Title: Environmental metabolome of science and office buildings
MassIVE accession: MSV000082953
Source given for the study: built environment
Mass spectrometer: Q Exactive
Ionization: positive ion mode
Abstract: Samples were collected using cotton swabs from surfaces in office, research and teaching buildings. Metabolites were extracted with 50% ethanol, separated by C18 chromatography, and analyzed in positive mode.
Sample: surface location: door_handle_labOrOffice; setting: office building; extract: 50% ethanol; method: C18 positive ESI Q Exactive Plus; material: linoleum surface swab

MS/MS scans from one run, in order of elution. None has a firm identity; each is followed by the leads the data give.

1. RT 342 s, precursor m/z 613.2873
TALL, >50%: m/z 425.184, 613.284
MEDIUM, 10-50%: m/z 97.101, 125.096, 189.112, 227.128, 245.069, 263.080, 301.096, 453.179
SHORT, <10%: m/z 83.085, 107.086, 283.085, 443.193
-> Small ions: 125.096 C8H13O+, 107.086 C8H11+, 97.101 C7H13+, 83.085 C6H11+. No confident formula. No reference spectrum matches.

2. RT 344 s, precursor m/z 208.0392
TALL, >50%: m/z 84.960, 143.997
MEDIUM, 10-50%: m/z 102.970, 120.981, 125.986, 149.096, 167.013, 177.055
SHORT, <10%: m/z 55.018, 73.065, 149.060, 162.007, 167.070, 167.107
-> Likely calcium adduct ion: CaC7H10N3O2+. This scan alone may not settle the call. Confidence 0.79.

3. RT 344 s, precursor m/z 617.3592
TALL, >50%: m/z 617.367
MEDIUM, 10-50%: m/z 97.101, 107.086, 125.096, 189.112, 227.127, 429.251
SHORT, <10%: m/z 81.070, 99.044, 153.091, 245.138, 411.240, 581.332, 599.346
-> Small ions: 125.096 C8H13O+, 107.086 C8H11+, 99.044 C5H7O2+, 97.101 C7H13+, 81.070 C6H9+. Formula candidates: C37H49N2O6+ 0.32. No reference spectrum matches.

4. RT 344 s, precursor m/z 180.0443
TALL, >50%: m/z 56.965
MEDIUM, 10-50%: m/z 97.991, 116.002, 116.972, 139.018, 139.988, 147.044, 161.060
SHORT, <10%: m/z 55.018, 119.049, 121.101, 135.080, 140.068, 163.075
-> Small ions: 55.018 C3H3O+. No confident formula. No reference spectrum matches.

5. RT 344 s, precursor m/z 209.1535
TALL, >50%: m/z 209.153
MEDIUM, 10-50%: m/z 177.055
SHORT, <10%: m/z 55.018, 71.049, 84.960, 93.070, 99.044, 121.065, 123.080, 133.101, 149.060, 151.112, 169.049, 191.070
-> Likely formula C13H20O2 ([M+H]+, ion C13H21O2+). Confidence 0.86.
Annotated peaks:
209.153 = precursor
151.112 = C10H15O+
133.101 = C10H13+
123.080 = C8H11O+
121.065 = C8H9O+
99.044 = C5H7O2+
93.070 = C7H9+
71.049 = C4H7O+
55.018 = C3H3O+

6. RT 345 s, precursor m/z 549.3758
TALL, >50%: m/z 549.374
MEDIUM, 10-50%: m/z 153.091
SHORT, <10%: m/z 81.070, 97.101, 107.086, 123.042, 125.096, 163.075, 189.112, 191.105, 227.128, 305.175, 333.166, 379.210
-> Ion formula probably C30H54NaO7+. Confidence 0.63.
Annotated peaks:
549.374 = precursor
379.210 = C19H32NaO6+
333.166 = C17H26NaO5+
227.128 = C12H19O4+
191.105 = C10H16NaO2+
189.112 = C9H17O4+
163.075 = C10H11O2+
153.091 = C9H13O2+
125.096 = C8H13O+
123.042 = C5H8NaO2+
107.086 = C8H11+
97.101 = C7H13+
81.070 = C6H9+
Structure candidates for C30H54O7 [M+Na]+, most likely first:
CC(C)=CCCC1(C)OC(C)(C2CCC(C3(C)CCC(C(C)(O)CCC(O)C(C)(C)O)O3)O2)CCC1O (0.26)
other (0.74)

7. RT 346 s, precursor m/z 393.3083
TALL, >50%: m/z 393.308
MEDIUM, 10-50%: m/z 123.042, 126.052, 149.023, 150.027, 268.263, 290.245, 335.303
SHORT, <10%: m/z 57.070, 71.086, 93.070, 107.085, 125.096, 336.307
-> Ion formula probably C21H42N2NaO3+. This ion alone may not settle the call. Confidence 0.89.
Annotated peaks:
393.308 = precursor
335.303 = C19H40N2NaO+
290.245 = C17H33NNaO+
268.263 = C17H34NO+
126.052 = C4H9NNaO2+
125.096 = C8H13O+
123.042 = C5H8NaO2+
107.085 = C8H11+
93.070 = C7H9+
71.086 = C5H11+
57.070 = C4H9+

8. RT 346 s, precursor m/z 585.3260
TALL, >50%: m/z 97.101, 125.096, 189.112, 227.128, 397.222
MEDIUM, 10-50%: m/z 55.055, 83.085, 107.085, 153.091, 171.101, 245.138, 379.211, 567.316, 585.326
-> Ion formula probably C30H49O11+. Confidence 0.88.
Annotated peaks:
585.326 = precursor
567.316 = C30H47O10+
397.222 = C21H33O7+
379.211 = C21H31O6+
245.138 = C12H21O5+
227.128 = C12H19O4+
189.112 = C9H17O4+
171.101 = C9H15O3+
153.091 = C9H13O2+
125.096 = C8H13O+
107.085 = C8H11+
97.101 = C7H13+
83.085 = C6H11+
55.055 = C4H7+
